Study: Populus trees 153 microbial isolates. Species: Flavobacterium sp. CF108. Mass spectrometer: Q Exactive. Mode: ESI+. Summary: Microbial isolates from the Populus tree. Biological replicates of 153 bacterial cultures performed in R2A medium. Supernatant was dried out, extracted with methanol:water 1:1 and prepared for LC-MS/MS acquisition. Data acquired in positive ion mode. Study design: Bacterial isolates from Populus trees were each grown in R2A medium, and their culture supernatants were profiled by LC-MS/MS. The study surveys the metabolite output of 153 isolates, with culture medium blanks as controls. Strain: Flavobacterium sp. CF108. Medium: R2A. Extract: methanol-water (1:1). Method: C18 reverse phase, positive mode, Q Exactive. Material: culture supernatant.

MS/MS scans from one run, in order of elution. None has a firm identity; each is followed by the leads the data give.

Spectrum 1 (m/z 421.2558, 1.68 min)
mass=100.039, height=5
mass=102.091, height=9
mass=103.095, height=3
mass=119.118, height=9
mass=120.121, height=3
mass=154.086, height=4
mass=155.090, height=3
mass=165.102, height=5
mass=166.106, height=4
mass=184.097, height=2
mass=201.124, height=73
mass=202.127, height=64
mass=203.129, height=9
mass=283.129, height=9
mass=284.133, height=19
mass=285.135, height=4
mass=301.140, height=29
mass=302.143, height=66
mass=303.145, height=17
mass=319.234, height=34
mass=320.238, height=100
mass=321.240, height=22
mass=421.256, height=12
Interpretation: Small ions: 165.102 C9H13N2O+, 119.118 C5H15N2O+, 102.091 C5H12NO+. Formula: undetermined. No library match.

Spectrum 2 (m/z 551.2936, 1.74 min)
mass=100.039, height=3
mass=102.055, height=2
mass=102.091, height=5 "C5H12NO+"
mass=110.071, height=3
mass=116.071, height=4
mass=129.102, height=5 "C6H13N2O+"
mass=154.086, height=2
mass=156.077, height=4 "C6H10N3O2+"
mass=164.107, height=3
mass=165.102, height=4
mass=179.119, height=2
mass=197.129, height=64 "C10H17N2O2+"
mass=198.132, height=5
mass=201.124, height=34 "C9H17N2O3+"
mass=202.127, height=2
mass=215.139, height=5 "C10H19N2O3+"
mass=251.160, height=5 "C10H23N2O5+"
mass=279.134, height=24 "C14H19N2O4+"
mass=280.138, height=3
mass=283.129, height=11 "C13H19N2O5+"
mass=301.140, height=46 "C13H21N2O6+"
mass=302.142, height=6
mass=319.234, height=10 "C14H31N4O4+"
mass=397.245, height=100 "C19H33N4O5+"
mass=398.249, height=14
mass=415.256, height=6 "C19H35N4O6+"
mass=419.249, height=2
mass=433.266, height=7 "C19H37N4O7+"
mass=451.277, height=21 "C19H39N4O8+"
mass=452.279, height=3
mass=497.262, height=29 "C23H37N4O8+ (3 H2O lost)"
mass=498.264, height=5
mass=506.272, height=4 "C22H40N3O10+ (CH3NO lost)"
mass=507.276, height=3
mass=551.298, height=13 "C23H43N4O11+ (precursor)"
Interpretation: Likely formula C23H42N4O11 ([M+H]+, ion C23H43N4O11+).

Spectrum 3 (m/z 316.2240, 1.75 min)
mass=102.091, height=4
mass=116.071, height=11 "C5H10NO2+"
mass=129.102, height=100 "C6H13N2O+"
mass=130.106, height=4
mass=132.102, height=2
mass=148.060, height=2
mass=167.118, height=18 "C9H15N2O+"
mass=173.129, height=8 "C8H17N2O2+"
mass=183.113, height=3
mass=185.129, height=49 "C9H17N2O2+"
mass=186.132, height=3
mass=201.124, height=5 "C9H17N2O3+"
mass=203.139, height=10 "C9H19N2O3+"
mass=232.027, height=3
mass=243.171, height=2
mass=298.071, height=3
mass=298.213, height=3
mass=316.224, height=12 "C15H30N3O4+ (precursor)"
Interpretation: Likely formula C15H29N3O4 ([M+H]+, ion C15H30N3O4+).

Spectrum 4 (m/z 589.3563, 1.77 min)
mass=100.039, height=9 "C4H6NO2+"
mass=102.091, height=7 "C5H12NO+"
mass=110.097, height=3
mass=119.118, height=3
mass=127.123, height=8 "C7H15N2+"
mass=128.107, height=36 "C7H14NO+"
mass=138.092, height=3
mass=145.134, height=2
mass=154.086, height=5 "C8H12NO2+"
mass=165.102, height=6 "C9H13N2O+"
mass=166.086, height=16 "C9H12NO2+"
mass=168.102, height=21 "C9H14NO2+"
mass=183.113, height=8 "C9H15N2O2+"
mass=185.129, height=41 "C9H17N2O2+"
mass=186.113, height=6 "C9H16NO3+"
mass=201.124, height=52 "C9H17N2O3+"
mass=202.127, height=3
mass=209.129, height=2
mass=227.139, height=100 "C11H19N2O3+"
mass=228.143, height=6
mass=229.155, height=3
mass=283.129, height=7 "C13H19N2O5+"
mass=319.234, height=11 "C14H31N4O4+"
mass=345.250, height=2
mass=401.240, height=5 "C18H33N4O6+"
mass=427.256, height=6 "C20H35N4O6+"
mass=527.356, height=18 "C25H47N6O6+ (CH2O3 lost)"
mass=528.359, height=3
mass=545.366, height=4 "C25H49N6O7+ (CO2 lost)"
Interpretation: Best ion formula, uncertain: C26H49N6O9+.

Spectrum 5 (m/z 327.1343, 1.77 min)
mass=103.039, height=3
mass=107.049, height=15 "C7H7O+"
mass=126.066, height=6
mass=136.076, height=100 "C8H10NO+"
mass=137.079, height=6
mass=147.044, height=2
mass=153.139, height=5
mass=181.134, height=4
mass=193.098, height=3
mass=209.129, height=6
mass=221.092, height=21 "C11H13N2O3+"
mass=229.155, height=3
mass=254.118, height=7 "C16H16NO2+ (C2H3NO2 lost)"
mass=269.150, height=2
mass=286.177, height=9
mass=299.139, height=21 "C17H19N2O3+ (CO lost)"
mass=300.143, height=3
mass=327.134, height=26 "C18H19N2O4+ (precursor)"
Interpretation: Tentatively O=C1NC(Cc2ccc(O)cc2)C(=O)NC1Cc1ccc(O)cc1 or a related isomer (C18H18N2O4, [M+H]+).
Possible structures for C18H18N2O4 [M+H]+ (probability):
  0.67 O=C1NC(Cc2ccc(O)cc2)C(=O)NC1Cc1ccc(O)cc1
  0.33 something else

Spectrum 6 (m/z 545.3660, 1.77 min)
mass=128.107, height=9 "C7H14NO+"
mass=129.102, height=5 "C6H13N2O+"
mass=132.102, height=10 "C6H14NO2+"
mass=143.118, height=4 "C7H15N2O+"
mass=145.061, height=6 "C5H9N2O3+"
mass=168.102, height=7 "C9H14NO2+"
mass=183.113, height=4
mass=185.129, height=17 "C9H17N2O2+"
mass=189.124, height=11 "C8H17N2O3+"
mass=201.124, height=30 "C9H17N2O3+"
mass=213.051, height=10 "C8H9N2O5+"
mass=227.139, height=100 "C11H19N2O3+"
mass=228.143, height=7
mass=229.155, height=8 "C11H21N2O3+"
mass=231.098, height=5 "C9H15N2O5+"
mass=243.134, height=4
mass=268.202, height=6 "C14H26N3O2+"
mass=270.072, height=32 "C10H12N3O6+"
mass=276.156, height=4 "C11H22N3O5+"
mass=303.239, height=5 "C14H31N4O3+"
mass=311.099, height=8
mass=315.167, height=4 "C13H23N4O5+"
mass=319.234, height=28 "C14H31N4O4+"
mass=329.110, height=11
mass=339.094, height=33
mass=345.250, height=6 "C16H33N4O4+"
mass=357.104, height=8
mass=368.121, height=7
mass=385.245, height=17 "C18H33N4O5+"
mass=396.116, height=27
mass=427.255, height=5 "C20H35N4O6+"
mass=468.319, height=6 "C23H42N5O5+ (C2H7NO2 lost)"
mass=486.329, height=9 "C23H44N5O6+ (C2H5NO lost)"
mass=509.201, height=5
mass=527.209, height=6
mass=545.366, height=39 "C25H49N6O7+ (precursor)"
Interpretation: Tentatively CC(=O)NCCCCCNC(=O)CCC(=O)N(O)CCCCCNC(=O)CCC(=O)N(O)CCCCCN or a related isomer (C25H48N6O7, [M+H]+). Class: Fatty Acyls.
Possible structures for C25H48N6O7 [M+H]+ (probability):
  0.37 CC(=O)NCCCCCNC(=O)CCC(=O)N(O)CCCCCNC(=O)CCC(=O)N(O)CCCCCN
  0.04 CC(=O)N(O)CCCCCNC(=O)CCC(=O)NCCCCCNC(=O)CCC(=O)N(O)CCCCCN
  0.59 something else

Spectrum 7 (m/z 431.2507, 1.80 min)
mass=110.097, height=13 "C7H12N+"
mass=116.071, height=12 "C5H10NO2+"
mass=129.102, height=39 "C6H13N2O+"
mass=130.086, height=5 "C6H12NO2+"
mass=136.076, height=4 "C8H10NO+"
mass=147.076, height=4
mass=155.118, height=40 "C8H15N2O+"
mass=158.118, height=7 "C8H16NO2+"
mass=183.113, height=4
mass=187.108, height=4 "C8H15N2O3+"
mass=195.113, height=21 "C10H15N2O2+"
mass=197.129, height=11 "C10H17N2O2+"
mass=199.108, height=4
mass=212.140, height=60 "C10H18N3O2+"
mass=213.124, height=4 "C10H17N2O3+"
mass=215.139, height=9 "C10H19N2O3+"
mass=221.129, height=45 "C12H17N2O2+"
mass=225.160, height=4
mass=229.155, height=15 "C11H21N2O3+"
mass=230.150, height=9 "C10H20N3O3+"
mass=239.139, height=100 "C12H19N2O3+"
mass=240.143, height=7
mass=256.130, height=4
mass=256.166, height=18 "C12H22N3O3+"
mass=257.150, height=51 "C12H21N2O4+"
mass=258.153, height=4
mass=269.186, height=4
mass=274.176, height=31 "C12H24N3O4+"
mass=286.213, height=16 "C14H28N3O3+"
mass=308.197, height=4 "C16H26N3O3+"
mass=327.121, height=8
mass=343.235, height=22 "C16H31N4O4+ (C3H4O3 lost)"
mass=369.250, height=5 "C18H33N4O4+ (CH2O3 lost)"
mass=370.209, height=4
mass=387.261, height=60 "C18H35N4O5+ (CO2 lost)"
mass=388.264, height=6
Interpretation: Likely formula C19H34N4O7 ([M+H]+, ion C19H35N4O7+). This scan alone may not settle the call.

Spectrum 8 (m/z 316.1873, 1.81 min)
mass=102.091, height=3
mass=116.071, height=100 "C5H10NO2+"
mass=117.074, height=3
mass=129.102, height=7 "C6H13N2O+"
mass=173.129, height=76 "C8H17N2O2+"
mass=174.132, height=4
mass=185.129, height=3
mass=201.124, height=13 "C9H17N2O3+"
mass=245.150, height=6 "C11H21N2O4+ (C3H5NO lost)"
Interpretation: Tentatively Val-Thr-Pro, CC(C)C(N)C(=O)NC(C(=O)N1CCCC1C(=O)O)C(C)O or a related isomer (C14H25N3O5, [M+H]+). Class: Carboxylic acids and derivatives.
Possible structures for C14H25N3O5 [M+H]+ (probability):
  0.29 Thr-Val-Pro, CC(C)C(NC(=O)C(N)C(C)O)C(=O)N1CCCC1C(=O)O
  0.05 Val-Thr-Pro, CC(C)C(N)C(=O)NC(C(=O)N1CCCC1C(=O)O)C(C)O
  0.04 Leu-Ser-Pro, CC(C)CC(N)C(=O)NC(CO)C(=O)N1CCCC1C(=O)O
  0.04 Ser-Leu-Pro, CC(C)CC(NC(=O)C(N)CO)C(=O)N1CCCC1C(=O)O
  0.58 something else

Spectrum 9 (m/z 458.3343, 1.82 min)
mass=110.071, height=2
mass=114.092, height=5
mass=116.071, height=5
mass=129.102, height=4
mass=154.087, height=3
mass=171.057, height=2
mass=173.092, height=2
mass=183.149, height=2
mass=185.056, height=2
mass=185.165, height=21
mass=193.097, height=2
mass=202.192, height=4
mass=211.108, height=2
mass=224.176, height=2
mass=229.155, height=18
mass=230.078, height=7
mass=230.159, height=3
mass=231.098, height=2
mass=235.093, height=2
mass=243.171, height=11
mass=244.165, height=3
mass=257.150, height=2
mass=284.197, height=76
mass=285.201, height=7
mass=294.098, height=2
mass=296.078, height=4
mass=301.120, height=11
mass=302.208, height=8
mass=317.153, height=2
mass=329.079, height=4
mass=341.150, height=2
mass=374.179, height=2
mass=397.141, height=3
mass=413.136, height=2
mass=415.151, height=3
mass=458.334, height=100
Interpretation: Small ions: 116.071 C5H10NO2+, 114.092 C6H12NO+. Formula: undetermined. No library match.

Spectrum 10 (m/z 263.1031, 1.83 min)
mass=120.081, height=3
mass=130.065, height=9 "C9H8N+"
mass=157.076, height=3
mass=158.060, height=2
mass=175.087, height=23 "C10H11N2O+ (C3H4O3 lost)"
mass=203.082, height=62 "C11H11N2O2+ (C2H4O2 lost)"
mass=204.085, height=3
mass=219.077, height=3
mass=245.092, height=100 "C13H13N2O3+ (H2O lost)"
mass=246.096, height=8
mass=263.103, height=4 "C13H15N2O4+ (precursor)"
Interpretation: Tentatively O=C(O)CC1NC(=O)C(Cc2ccccc2)NC1=O or a related isomer (C13H14N2O4, [M+H]+). Class: Carboxylic acids and derivatives.
Possible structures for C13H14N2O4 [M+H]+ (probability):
  0.65 O=C(O)CC1NC(=O)C(Cc2ccccc2)NC1=O
  0.35 something else

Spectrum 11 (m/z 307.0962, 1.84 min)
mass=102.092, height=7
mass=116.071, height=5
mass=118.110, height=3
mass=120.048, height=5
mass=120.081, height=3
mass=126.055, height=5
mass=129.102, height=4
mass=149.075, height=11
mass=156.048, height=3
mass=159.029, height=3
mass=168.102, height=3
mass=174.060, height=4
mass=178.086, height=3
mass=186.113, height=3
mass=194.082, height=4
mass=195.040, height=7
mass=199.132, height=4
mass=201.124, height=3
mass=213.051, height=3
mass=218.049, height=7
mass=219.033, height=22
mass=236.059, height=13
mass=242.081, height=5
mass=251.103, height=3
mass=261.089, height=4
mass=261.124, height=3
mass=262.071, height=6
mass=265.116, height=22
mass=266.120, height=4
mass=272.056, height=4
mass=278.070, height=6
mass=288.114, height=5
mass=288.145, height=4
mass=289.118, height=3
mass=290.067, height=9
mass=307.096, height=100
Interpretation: Small ions: 159.029 C6H7O5+, 129.102 C6H13N2O+, 126.055 C6H8NO2+, 120.081 C8H10N+, 116.071 C5H10NO2+, 102.092 C5H12NO+. Formula: undetermined. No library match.

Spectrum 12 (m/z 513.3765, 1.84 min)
mass=103.123, height=1
mass=110.071, height=1
mass=116.071, height=2 "C5H10NO2+"
mass=128.107, height=2 "C7H14NO+"
mass=129.102, height=1 "C6H13N2O+"
mass=145.134, height=5 "C7H17N2O+"
mass=156.077, height=1
mass=167.118, height=4 "C9H15N2O+"
mass=168.102, height=3 "C9H14NO2+"
mass=175.119, height=1
mass=185.129, height=8 "C9H17N2O2+"
mass=227.139, height=19 "C11H19N2O3+"
mass=228.143, height=1
mass=229.155, height=2 "C11H21N2O3+"
mass=251.137, height=1
mass=266.150, height=1
mass=267.134, height=7 "C13H19N2O4+"
mass=269.234, height=1
mass=286.140, height=1 "C12H20N3O5+"
mass=287.245, height=20 "C14H31N4O2+"
mass=288.248, height=2
mass=311.244, height=1
mass=329.255, height=25 "C16H33N4O3+"
mass=330.259, height=2
mass=351.240, height=6 "C18H31N4O3+"
mass=369.250, height=23 "C18H33N4O4+"
mass=370.254, height=2
mass=411.261, height=19 "C20H35N4O5+"
mass=412.264, height=2
mass=414.156, height=1
mass=468.294, height=1
mass=469.296, height=1
mass=470.309, height=3
mass=495.366, height=4 "C25H47N6O4+ (H2O lost)"
mass=496.369, height=1
mass=513.376, height=100 "C25H49N6O5+ (precursor)"
Interpretation: Tentatively CC(=O)NCCCCCNC(=O)CCC(=O)NCCCCCNC(=O)CCC(=O)NCCCCCN (C25H48N6O5, [M+H]+). Class: Carboxylic acids and derivatives.
Possible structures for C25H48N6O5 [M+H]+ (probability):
  0.57 CC(=O)NCCCCCNC(=O)CCC(=O)NCCCCCNC(=O)CCC(=O)NCCCCCN
  0.43 something else

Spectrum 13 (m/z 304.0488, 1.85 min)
mass=110.096, height=3
mass=112.076, height=3
mass=116.070, height=2
mass=128.107, height=9
mass=129.102, height=3
mass=130.050, height=3
mass=130.065, height=3
mass=144.102, height=6
mass=148.061, height=9 "C5H10NO4+"
mass=175.087, height=4
mass=182.045, height=3
mass=184.007, height=3
mass=198.022, height=2
mass=202.017, height=15 "C7H8NO4S+"
mass=203.082, height=18
mass=240.033, height=16 "C10H10NO4S+ (CH2O2 + H2O lost)"
mass=244.028, height=100 "C9H10NO5S+ (C2H4O2 lost)"
mass=245.031, height=3
mass=245.092, height=70
mass=245.128, height=3
mass=246.096, height=4
mass=263.103, height=9
mass=268.028, height=59 "C11H10NO5S+ (2 H2O lost)"
mass=269.031, height=4
mass=286.038, height=84 "C11H12NO6S+ (H2O lost)"
mass=287.042, height=5
mass=294.137, height=3
mass=295.131, height=3
mass=304.049, height=17 "C11H14NO7S+ (precursor)"
Interpretation: Likely formula C11H13NO7S ([M+H]+, ion C11H14NO7S+).

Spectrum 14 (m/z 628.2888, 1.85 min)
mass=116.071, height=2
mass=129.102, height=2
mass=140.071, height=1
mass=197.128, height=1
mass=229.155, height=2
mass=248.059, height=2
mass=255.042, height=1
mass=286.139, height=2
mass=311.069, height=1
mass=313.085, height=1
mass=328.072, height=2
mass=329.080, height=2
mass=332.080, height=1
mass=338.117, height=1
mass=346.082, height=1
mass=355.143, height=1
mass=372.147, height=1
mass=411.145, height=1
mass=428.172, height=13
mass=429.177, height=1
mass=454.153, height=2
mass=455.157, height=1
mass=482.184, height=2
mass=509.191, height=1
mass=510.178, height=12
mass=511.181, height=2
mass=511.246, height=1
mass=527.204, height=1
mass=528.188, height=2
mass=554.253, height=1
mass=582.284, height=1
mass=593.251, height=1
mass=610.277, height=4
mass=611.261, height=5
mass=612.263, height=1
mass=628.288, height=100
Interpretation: Losses from the precursor: NH3 to 611.261, H2O to 610.277. Small ions: 140.071 C7H10NO2+, 129.102 C6H13N2O+, 116.071 C5H10NO2+. Tentative formulas, best first: C33H38N7O6+ (92% of fragment height). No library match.

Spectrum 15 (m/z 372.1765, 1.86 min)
mass=102.055, height=29 "C4H8NO2+"
mass=116.071, height=3
mass=129.066, height=5 "C5H9N2O2+"
mass=129.102, height=3
mass=130.050, height=30 "C5H8NO3+"
mass=141.066, height=4 "C6H9N2O2+"
mass=148.061, height=100 "C5H10NO4+"
mass=149.064, height=3
mass=197.129, height=73 "C10H17N2O2+"
mass=198.132, height=4
mass=225.124, height=9 "C11H17N2O3+"
mass=261.145, height=3
Interpretation: Likely formula C16H25N3O7 ([M+H]+, ion C16H26N3O7+). Class: Polypeptides.
Possible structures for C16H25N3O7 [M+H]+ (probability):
  0.11 CC(C)CC(NC(=O)C1CCC(=O)N1)C(=O)NC(CCC(=O)O)C(=O)O (in silico)
  0.03 CCC(C)C(NC(=O)C1CCC(=O)N1)C(=O)NC(CCC(=O)O)C(=O)O (in silico)
  0.86 something else

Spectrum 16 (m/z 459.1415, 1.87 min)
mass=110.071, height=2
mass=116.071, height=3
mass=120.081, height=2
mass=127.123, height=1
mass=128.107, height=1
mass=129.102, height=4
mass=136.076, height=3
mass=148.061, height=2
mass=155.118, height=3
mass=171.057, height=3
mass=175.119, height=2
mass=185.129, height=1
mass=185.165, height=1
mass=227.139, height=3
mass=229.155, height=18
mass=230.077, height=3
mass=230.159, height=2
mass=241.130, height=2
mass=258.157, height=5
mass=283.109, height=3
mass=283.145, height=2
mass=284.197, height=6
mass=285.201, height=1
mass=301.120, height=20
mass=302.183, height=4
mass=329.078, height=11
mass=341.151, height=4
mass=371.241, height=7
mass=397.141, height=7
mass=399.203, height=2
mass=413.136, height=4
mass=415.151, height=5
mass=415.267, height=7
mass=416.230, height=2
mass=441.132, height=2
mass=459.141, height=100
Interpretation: Losses from the precursor: CO2 to 415.151, CH2O2 to 413.136, C6H8O6 to 283.109. Small ions: 155.118 C8H15N2O+, 148.061 C5H10NO4+, 136.076 C8H10NO+, 129.102 C6H13N2O+, 128.107 C7H14NO+, 127.123 C7H15N2+, 120.081 C8H10N+, 116.071 C5H10NO2+, 110.071 C5H8N3+. Formula: undetermined. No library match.
